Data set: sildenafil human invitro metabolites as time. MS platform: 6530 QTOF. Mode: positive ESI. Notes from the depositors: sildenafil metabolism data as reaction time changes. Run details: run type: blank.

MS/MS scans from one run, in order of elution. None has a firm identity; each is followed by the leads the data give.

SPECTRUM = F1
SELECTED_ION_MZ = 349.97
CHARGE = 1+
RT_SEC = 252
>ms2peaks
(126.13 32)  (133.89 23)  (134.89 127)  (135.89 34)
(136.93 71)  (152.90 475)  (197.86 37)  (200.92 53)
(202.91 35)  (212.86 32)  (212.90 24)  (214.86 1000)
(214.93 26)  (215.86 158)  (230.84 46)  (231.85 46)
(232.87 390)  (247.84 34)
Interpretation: Likely inorganic or metal-containing ion.

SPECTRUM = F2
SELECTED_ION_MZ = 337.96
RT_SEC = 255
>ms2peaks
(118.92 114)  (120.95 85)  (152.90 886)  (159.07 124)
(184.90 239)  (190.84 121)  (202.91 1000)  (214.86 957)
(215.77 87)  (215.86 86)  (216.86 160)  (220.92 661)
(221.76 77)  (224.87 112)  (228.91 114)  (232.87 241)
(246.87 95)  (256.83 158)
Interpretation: Likely inorganic or metal-containing ion.

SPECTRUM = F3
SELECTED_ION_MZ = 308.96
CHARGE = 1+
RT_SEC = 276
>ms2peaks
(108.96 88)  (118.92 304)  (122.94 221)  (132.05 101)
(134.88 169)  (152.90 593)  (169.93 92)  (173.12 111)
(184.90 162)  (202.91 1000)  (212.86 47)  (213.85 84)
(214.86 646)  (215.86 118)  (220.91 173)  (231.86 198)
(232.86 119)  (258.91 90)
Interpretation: Likely inorganic or metal-containing ion.

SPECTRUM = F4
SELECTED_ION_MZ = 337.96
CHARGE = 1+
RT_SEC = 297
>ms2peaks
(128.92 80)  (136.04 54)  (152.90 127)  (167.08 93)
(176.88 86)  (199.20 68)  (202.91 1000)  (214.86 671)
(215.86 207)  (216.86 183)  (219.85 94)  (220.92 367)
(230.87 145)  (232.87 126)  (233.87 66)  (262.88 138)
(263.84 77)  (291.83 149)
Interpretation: Likely inorganic or metal-containing ion.

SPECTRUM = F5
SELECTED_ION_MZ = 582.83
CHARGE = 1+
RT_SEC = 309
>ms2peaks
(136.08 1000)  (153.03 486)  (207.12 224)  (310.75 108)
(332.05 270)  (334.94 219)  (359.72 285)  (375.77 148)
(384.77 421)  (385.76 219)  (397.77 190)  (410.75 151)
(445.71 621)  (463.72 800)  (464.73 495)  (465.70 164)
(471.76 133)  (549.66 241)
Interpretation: Likely inorganic or metal-containing ion.

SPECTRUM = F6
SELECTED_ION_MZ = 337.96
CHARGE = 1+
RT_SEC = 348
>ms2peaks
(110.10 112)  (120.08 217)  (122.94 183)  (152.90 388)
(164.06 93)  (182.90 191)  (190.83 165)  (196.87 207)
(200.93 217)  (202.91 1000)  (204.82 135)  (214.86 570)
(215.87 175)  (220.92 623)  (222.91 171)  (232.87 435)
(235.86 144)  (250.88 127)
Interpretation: Likely inorganic or metal-containing ion.

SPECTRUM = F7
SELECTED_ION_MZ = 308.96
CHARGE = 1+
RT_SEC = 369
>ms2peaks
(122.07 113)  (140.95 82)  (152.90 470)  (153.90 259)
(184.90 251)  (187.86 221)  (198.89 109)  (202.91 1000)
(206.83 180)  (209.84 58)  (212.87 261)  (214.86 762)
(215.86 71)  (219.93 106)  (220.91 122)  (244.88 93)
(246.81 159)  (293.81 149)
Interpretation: Likely inorganic or metal-containing ion.

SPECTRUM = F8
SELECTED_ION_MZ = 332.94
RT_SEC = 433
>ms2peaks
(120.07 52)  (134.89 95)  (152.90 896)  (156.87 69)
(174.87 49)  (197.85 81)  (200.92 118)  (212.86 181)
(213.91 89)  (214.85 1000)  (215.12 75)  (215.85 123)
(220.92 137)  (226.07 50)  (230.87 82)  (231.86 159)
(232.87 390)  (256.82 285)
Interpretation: Likely inorganic or metal-containing ion.

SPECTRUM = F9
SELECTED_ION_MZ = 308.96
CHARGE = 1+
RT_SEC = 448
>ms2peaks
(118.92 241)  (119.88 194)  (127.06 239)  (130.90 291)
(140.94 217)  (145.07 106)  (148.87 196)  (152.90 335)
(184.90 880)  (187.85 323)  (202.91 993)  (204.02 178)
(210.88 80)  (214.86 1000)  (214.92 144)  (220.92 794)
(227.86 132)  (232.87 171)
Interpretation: Likely inorganic or metal-containing ion.

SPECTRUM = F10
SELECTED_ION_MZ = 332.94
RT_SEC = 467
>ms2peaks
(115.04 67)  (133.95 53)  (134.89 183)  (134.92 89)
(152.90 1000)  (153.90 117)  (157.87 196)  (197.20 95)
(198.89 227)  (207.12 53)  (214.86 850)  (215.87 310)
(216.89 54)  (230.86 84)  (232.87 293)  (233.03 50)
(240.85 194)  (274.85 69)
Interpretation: Likely inorganic or metal-containing ion.

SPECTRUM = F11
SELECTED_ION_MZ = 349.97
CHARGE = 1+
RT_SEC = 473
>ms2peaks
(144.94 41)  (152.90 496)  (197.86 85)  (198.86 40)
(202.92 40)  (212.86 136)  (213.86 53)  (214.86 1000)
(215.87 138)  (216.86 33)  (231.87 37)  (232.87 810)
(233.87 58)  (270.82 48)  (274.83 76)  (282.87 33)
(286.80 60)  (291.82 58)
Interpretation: Likely inorganic or metal-containing ion.

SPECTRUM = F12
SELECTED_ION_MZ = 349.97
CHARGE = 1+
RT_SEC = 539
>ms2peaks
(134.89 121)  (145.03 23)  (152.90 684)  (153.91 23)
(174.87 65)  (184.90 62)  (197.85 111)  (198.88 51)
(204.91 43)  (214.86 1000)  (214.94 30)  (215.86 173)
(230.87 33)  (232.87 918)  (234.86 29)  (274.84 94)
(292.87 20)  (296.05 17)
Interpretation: Likely inorganic or metal-containing ion.

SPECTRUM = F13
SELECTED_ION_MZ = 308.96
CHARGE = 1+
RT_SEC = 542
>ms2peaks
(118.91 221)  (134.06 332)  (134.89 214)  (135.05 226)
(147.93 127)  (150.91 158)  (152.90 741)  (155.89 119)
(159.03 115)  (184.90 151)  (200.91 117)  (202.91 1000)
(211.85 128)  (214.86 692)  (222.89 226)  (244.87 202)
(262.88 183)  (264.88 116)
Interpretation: Likely inorganic or metal-containing ion.

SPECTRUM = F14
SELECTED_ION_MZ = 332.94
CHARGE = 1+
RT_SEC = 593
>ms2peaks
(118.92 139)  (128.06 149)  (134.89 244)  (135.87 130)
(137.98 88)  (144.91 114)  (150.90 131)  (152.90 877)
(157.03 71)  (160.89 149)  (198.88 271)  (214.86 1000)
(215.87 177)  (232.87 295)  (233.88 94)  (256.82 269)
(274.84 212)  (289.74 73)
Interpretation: Likely inorganic or metal-containing ion.

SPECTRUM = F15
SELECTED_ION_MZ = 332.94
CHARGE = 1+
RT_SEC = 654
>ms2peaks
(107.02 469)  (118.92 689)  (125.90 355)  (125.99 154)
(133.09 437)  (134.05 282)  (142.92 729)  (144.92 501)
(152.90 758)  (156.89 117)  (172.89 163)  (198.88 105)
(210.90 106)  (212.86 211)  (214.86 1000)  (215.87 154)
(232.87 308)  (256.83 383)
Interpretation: Likely inorganic or metal-containing ion.
